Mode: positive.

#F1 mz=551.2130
371.150  1000 C21H23O6+ | 167.071  759 C9H11O3+ | 177.055  491 C10H9O3+ | 107.050  414 C7H7O+ | 137.060  407 C8H9O2+ | 551.210  399 C27H35O12+ precursor | 60.057  344 | 181.050  297 C9H9O4+ | 372.153  281 | 131.050  178 C9H7O+ | 59.061  177 | 85.029  161 C4H5O2+ | 189.091  161 C12H13O2+ | 217.087  160 C13H13O3+ | 157.065  156 C11H9O+ | 149.060  133 C9H9O2+ | 129.071  112 C10H9+ | 103.055  105 C8H7+ | 69.034  57 C4H5O+ | 168.074  56 | 175.077  56 C11H11O2+ | 321.112  53 | 60.082  53 | 163.076  51 C10H11O2+ | 99.081  50 C6H11O+ | 209.082  47 C11H13O4+ | 161.060  44 C10H9O2+ | 133.102  42 C10H13+ | 91.055  42 C7H7+ | 95.050  37 | 119.086  37 | 123.045  36 | 55.019  34 | 211.949  33 | 307.097  32 | 84.081  32
Annotation: Ion C27H35O12+, likely [M+H]+ of C27H34O12; structure open. Retention 677 s.
Chance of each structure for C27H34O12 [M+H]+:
COc1cc(CC2COC(=O)C2Cc2cc(OC)c(O)c(OC)c2)ccc1OC1OC(CO)C(O)C(O)C1O (in silico) 0.06
COc1cc(CC2COC(=O)C2Cc2cc(OC)c(OC3OC(CO)C(O)C(O)C3O)c(OC)c2)ccc1O (in silico) 0.04
not listed 0.90

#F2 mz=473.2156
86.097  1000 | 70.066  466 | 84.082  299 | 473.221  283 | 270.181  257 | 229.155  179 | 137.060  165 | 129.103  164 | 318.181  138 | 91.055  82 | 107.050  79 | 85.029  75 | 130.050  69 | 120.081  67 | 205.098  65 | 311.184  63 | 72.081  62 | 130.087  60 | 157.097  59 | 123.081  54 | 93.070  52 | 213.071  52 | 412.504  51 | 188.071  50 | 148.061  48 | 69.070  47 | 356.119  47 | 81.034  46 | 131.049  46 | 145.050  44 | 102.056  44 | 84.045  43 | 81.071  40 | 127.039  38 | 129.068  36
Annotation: Low-mass fragments fit 130.087 C6H12NO2+, 130.050 C5H8NO3+, 129.103 C6H13N2O+, 123.081 C8H11O+, 120.081 C8H10N+, 107.050 C7H7O+, 93.070 C7H9+, 91.055 C7H7+, 86.097 C5H12N+, 85.029 C4H5O2+, 84.082 C5H10N+, 72.081 C4H10N+, 70.066 C4H8N+. Often a marker: 86.097 (leucine or isoleucine immonium), 84.082 (lysine or pipecolate immonium), 70.066 (proline immonium); isomers are possible. Formula candidates: C22H29N6O6+ (97% of fragment height). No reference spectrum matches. Retention 677 s.

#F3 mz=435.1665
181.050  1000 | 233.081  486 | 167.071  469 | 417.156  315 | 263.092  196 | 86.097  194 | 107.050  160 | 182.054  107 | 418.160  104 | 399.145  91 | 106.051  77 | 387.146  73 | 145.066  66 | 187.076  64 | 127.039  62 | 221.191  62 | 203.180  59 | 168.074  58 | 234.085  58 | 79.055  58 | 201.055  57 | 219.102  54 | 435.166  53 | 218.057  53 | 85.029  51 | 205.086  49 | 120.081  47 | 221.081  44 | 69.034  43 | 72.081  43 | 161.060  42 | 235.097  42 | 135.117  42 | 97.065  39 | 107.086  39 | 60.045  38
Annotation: Low-mass fragments fit 127.039 C6H7O3+, 107.050 C7H7O+, 106.051 C3H8NO3+, 86.097 C5H12N+, 85.029 C4H5O2+, 79.055 C6H7+. Often a marker: 86.097 (leucine or isoleucine immonium); isomers are possible. No formula scored well. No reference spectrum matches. Retention 677 s.

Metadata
Organism or sample type: Cyrtopodium glutiniferum
Instrument: Q Exactive Plus
Study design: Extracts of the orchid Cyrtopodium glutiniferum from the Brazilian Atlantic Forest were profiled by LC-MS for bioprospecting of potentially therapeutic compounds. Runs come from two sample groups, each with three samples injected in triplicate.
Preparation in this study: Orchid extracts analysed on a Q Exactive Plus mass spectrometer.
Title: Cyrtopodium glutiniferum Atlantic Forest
